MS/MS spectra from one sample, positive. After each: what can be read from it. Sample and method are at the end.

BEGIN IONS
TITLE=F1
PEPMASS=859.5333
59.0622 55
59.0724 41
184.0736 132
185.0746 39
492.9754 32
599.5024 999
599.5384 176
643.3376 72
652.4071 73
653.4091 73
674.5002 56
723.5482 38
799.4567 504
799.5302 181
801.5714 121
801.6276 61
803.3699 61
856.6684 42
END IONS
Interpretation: Ion C45H80O13P+, likely [M+H]+ of C45H79O13P; structure open. Likely class: Glycerophospholipids. Retention time: 318 s.
Fragment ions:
  184.0736 C9H12O4+•
  599.5024 C39H67O4+
  599.5384 C40H71O3+

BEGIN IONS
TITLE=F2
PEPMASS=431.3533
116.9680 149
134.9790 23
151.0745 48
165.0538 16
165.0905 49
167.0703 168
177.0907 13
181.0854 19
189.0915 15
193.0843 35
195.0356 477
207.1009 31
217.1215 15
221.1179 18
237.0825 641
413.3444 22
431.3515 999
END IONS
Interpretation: Ion formula probably C28H47O3+. This scan alone may not settle the call. Much of the strong signal is not assigned to this ion. Retention time: 319 s.

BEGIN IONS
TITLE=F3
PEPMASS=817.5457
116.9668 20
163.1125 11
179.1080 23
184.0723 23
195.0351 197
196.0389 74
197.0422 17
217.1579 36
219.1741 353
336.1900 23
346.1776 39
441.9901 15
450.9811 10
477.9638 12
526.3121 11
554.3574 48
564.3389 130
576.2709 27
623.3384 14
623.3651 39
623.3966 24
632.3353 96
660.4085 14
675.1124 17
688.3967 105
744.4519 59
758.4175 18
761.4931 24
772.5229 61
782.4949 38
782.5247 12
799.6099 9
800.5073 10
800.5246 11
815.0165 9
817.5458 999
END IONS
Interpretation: Ion formula probably C48H73N4O7+. Likely class: Benzene and substituted derivatives. This scan alone may not settle the call. Retention time: 321 s.
Fragment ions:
  179.1080 C11H15O2+
  184.0723 C7H10N3O3+
  219.1741 C15H23O+
  346.1776 C18H24N3O4+
  554.3574 C32H48N3O5+
  576.2709 C32H38N3O7+
  623.3966 C38H55O7+
  632.3353 C36H46N3O7+
  688.3967 C40H54N3O7+
  817.5458 C48H73N4O7+ precursor

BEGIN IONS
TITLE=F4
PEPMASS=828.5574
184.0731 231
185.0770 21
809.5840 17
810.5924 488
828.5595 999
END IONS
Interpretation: Ion formula probably C48H79NO8P+. Retention time: 323 s.

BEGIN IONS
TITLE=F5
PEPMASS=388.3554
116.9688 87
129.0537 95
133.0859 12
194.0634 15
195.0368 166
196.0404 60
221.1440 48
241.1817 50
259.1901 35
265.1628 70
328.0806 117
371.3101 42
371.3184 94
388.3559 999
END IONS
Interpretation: Ion formula probably C24H47NNaO+. Another ion of the same compound would help confirm this. Retention time: 324 s.

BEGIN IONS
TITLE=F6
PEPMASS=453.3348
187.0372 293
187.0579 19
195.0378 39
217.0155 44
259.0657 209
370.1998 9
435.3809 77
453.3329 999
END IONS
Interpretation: Ion formula C28H46NaO3+; adduct and structure open. Another ion of the same compound would help confirm this. Retention time: 324 s.

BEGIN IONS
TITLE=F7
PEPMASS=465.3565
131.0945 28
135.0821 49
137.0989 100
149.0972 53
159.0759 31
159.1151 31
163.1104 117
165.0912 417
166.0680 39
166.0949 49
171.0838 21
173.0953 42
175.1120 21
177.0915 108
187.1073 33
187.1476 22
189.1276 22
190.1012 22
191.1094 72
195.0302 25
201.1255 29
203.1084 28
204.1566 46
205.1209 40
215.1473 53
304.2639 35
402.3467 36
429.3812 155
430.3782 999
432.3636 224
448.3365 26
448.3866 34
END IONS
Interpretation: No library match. No formula scored well. Mass differences fit HCl to 429.3812. By mass alone: 149.0972 C10H13O+. Retention time: 327 s.

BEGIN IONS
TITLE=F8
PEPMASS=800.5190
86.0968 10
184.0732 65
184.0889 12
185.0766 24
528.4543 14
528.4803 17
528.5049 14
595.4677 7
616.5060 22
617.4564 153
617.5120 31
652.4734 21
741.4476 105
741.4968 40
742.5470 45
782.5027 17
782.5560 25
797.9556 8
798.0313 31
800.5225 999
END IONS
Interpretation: Ion formula probably C44H76NNaO8P+. Likely class: Glycerophospholipids. Retention time: 328 s.
Fragment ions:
  86.0968 C5H12N+
  528.4803 C35H62NO2+
  741.4476 C41H67NaO8P+ (C3H9N lost)
  800.5225 C44H76NNaO8P+ precursor

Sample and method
Study organism: Homo sapiens/Rattus norvegicus
Method: QTOF positive mode
Study: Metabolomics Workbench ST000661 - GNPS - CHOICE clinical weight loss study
